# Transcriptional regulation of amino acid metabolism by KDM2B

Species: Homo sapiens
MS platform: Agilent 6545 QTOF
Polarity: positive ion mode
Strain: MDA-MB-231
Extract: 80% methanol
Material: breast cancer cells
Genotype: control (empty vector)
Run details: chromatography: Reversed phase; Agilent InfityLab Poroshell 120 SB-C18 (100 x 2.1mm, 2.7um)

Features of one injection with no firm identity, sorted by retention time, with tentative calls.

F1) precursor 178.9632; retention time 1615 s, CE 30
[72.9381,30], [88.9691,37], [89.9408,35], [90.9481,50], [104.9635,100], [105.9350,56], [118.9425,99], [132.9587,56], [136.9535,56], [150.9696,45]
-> Likely inorganic or metal-containing ion.

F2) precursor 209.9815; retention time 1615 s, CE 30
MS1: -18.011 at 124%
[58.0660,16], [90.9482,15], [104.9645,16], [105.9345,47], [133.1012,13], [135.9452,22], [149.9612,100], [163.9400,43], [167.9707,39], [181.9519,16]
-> Likely inorganic or metal-containing ion.

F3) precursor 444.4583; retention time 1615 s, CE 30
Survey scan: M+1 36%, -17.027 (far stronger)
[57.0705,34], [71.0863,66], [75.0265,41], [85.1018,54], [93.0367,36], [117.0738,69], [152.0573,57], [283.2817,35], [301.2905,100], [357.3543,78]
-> Fragments with one fitting formula: 85.1018 C6H13+, 71.0863 C5H11+, 57.0705 C4H9+.

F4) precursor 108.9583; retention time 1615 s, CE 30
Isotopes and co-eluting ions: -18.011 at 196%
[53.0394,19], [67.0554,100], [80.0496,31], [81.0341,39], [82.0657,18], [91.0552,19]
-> Not annotated.

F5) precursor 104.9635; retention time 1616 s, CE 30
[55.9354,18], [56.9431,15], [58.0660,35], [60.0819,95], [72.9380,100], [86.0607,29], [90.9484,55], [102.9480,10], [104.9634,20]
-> Reads as iron adduct ion (FeCH5O2+).

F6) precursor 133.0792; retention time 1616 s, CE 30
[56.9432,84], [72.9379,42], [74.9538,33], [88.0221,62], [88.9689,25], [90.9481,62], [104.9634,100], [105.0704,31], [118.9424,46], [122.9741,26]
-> Tentative composition C5H13N2S+. Much of the strong signal is not assigned to this ion. The spectrum may be mixed.

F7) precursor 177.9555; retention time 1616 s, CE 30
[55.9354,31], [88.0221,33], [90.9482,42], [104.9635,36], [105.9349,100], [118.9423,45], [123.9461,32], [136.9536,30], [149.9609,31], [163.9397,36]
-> Likely inorganic or metal-containing ion.

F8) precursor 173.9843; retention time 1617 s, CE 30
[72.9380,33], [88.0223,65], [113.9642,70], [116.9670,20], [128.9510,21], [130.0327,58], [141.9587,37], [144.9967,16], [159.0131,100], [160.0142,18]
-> Likely inorganic or metal-containing ion.
